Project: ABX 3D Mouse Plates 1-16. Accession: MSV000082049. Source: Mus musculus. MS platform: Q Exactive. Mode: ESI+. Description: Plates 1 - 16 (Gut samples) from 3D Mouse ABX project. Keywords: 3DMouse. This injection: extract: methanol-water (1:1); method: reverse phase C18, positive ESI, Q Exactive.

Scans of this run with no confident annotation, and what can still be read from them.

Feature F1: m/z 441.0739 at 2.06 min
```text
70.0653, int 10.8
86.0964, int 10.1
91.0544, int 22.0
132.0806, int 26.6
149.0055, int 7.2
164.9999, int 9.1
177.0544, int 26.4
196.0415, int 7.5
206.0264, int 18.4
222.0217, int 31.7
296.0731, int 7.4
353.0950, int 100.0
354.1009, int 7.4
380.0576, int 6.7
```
Candidate ion formulas, none certain: C15H18N2NaO12+ (83% of fragment height); C21H17N2O7S+ (83% of fragment height). By mass alone: 132.0806 C9H10N+, 91.0544 C7H7+, 86.0964 C5H12N+, 70.0653 C4H8N+.

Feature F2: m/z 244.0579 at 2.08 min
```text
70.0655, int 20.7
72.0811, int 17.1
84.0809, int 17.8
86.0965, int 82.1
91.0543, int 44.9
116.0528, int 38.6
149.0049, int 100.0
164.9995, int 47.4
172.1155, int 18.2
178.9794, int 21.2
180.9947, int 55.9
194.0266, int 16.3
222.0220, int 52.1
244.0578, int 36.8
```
Composition C11H11NNaO4+; not identified further. This ion alone may not settle the call. Some main peaks are unassigned, so the spectrum may be mixed.

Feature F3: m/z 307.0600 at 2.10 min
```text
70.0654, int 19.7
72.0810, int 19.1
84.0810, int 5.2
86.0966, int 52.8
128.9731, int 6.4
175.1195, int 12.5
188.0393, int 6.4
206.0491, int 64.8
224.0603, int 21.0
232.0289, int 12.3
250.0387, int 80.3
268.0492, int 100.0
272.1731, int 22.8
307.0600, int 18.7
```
Probably not a sample metabolite as such: calcium adduct ion, CaC12H15N2O5+.

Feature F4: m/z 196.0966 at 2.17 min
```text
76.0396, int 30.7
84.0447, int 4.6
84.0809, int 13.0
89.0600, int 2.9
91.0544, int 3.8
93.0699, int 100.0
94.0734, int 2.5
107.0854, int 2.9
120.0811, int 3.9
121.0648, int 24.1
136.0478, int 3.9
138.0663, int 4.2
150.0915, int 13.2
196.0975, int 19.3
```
Tentatively the lipid FA 8:3 amide of glycine (C10H13NO3, [M+H]+).
Peak formulas, by exact mass: 196.0975: C10H14NO3+ (precursor); 150.0915: C9H12NO+ (loss of CH2O2); 121.0648: C8H9O+ (loss of C2H5NO2); 93.0699: C7H9+ (loss of C3H5NO3); 84.0809: C5H10N+ (loss of C5H4O3); 84.0447: C4H6NO+ (loss of C6H8O2); 76.0396: C2H6NO2+ (loss of C8H8O)

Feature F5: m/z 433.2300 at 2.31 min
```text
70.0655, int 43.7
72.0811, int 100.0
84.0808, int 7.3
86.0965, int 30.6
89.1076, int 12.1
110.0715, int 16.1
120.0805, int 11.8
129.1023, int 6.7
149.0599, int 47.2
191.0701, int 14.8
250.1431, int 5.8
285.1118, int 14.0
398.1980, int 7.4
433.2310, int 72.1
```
By mass alone: 120.0805 C8H10N+, 89.1076 C4H13N2+, 86.0965 C5H12N+, 84.0808 C5H10N+, 72.0811 C4H10N+, 70.0655 C4H8N+.

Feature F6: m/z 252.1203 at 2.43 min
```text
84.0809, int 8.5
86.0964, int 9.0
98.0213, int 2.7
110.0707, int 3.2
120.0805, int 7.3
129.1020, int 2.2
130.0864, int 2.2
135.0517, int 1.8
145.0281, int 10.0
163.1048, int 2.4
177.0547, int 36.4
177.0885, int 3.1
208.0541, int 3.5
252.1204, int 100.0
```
Best ion formula, uncertain: C11H19NNaO4+.

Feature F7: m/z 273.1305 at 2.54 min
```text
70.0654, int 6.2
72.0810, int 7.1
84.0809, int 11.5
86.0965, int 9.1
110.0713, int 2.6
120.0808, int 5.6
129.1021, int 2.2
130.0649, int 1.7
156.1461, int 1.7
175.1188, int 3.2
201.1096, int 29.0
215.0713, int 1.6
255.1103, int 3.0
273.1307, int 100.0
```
Candidate ion formulas, none certain: C9H17N6O4+ (80% of fragment height). By mass alone: 130.0649 C9H8N+, 120.0808 C8H10N+, 110.0713 C5H8N3+, 86.0965 C5H12N+, 84.0809 C5H10N+, 72.0810 C4H10N+, 70.0654 C4H8N+.

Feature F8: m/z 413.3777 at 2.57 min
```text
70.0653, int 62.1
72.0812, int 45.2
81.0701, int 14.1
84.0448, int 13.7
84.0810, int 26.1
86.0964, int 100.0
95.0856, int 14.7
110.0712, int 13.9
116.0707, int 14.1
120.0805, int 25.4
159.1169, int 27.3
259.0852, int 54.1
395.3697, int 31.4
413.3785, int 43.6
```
By mass alone: 159.1169 C12H15+, 120.0805 C8H10N+, 116.0707 C5H10NO2+, 110.0712 C5H8N3+, 95.0856 C7H11+, 86.0964 C5H12N+, 84.0810 C5H10N+, 84.0448 C4H6NO+, 81.0701 C6H9+, 72.0812 C4H10N+, 70.0653 C4H8N+.
